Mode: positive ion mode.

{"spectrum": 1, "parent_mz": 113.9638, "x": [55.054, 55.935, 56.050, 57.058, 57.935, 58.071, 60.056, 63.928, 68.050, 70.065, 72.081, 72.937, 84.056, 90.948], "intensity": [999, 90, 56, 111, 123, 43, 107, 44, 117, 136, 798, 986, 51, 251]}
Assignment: Likely iron adduct ion: FeC2H4NO+. Retention time: 856 s.

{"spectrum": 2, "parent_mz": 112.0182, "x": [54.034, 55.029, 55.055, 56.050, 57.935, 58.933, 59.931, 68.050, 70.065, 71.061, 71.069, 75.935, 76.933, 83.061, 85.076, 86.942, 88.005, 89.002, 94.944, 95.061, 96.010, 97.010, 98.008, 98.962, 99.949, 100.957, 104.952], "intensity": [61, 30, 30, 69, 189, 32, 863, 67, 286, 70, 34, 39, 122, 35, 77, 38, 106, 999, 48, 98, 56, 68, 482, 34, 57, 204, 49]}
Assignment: Likely inorganic or metal-containing ion. This scan alone may not settle the call. Retention time: 857 s.

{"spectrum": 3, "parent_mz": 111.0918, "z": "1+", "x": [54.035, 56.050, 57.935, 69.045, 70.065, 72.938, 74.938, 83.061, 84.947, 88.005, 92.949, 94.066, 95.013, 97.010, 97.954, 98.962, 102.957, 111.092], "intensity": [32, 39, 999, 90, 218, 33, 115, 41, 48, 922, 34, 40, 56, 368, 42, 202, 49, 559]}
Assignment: Tentative composition C6H11N2+. This scan alone may not settle the call. Some main peaks are unassigned, so the spectrum may be mixed. Retention time: 858 s.

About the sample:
Instrument: Orbitrap Fusion Lumos
Study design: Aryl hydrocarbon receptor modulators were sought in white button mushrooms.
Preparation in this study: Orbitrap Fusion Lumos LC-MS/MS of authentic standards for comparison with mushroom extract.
Material: 2-aminobenzothiazole
Run type: standard
Dataset: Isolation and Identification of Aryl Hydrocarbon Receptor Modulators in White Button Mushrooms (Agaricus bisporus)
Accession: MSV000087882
